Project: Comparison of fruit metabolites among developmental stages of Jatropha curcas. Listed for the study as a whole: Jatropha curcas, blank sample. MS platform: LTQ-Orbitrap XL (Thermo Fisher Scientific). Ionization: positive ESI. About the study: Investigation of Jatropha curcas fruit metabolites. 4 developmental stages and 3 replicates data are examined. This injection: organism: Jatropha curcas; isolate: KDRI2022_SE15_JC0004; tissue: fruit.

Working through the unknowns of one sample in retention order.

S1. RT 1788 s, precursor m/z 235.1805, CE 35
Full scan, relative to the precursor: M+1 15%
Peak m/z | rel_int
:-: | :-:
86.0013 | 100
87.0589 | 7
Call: Tentative composition C14H23N2O+. A better scan would help confirm this. Confidence 0.73.

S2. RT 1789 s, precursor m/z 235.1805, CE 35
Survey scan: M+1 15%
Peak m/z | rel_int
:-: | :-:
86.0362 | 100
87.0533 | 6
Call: Tentative composition C14H23N2O+. A better scan would help confirm this. Much of the strong signal is not assigned to this ion.

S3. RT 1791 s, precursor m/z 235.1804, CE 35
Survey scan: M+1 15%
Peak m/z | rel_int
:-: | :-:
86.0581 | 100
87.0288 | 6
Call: Tentative composition C14H23N2O+. A better scan would help confirm this. Much of the strong signal is not assigned to this ion.

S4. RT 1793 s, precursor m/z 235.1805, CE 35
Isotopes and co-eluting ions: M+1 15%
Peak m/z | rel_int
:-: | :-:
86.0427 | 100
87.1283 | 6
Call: Tentative composition C14H23N2O+. A better scan would help confirm this. Much of the strong signal is not assigned to this ion.

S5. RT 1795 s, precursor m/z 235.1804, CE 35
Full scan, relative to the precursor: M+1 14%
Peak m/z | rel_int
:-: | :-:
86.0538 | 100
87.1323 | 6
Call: Tentative composition C14H23N2O+. A better scan would help confirm this. Much of the strong signal is not assigned to this ion.

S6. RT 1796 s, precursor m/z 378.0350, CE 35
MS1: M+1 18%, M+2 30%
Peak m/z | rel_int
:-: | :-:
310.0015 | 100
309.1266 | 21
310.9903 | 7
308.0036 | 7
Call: Reads as inorganic or metal-containing ion. A better scan would help confirm this. Confidence 0.78.

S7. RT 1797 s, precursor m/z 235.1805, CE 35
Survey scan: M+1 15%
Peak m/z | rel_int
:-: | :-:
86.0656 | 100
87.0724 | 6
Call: Tentative composition C14H23N2O+. Much of the strong signal is not assigned to this ion.

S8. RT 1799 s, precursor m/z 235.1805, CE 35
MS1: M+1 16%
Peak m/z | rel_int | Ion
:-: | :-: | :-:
86.0603 | 100 | C4H8NO+
87.0791 | 6 | C5H11O+
Call: Tentative composition C14H23N2O+. A better scan would help confirm this. Confidence 0.73.
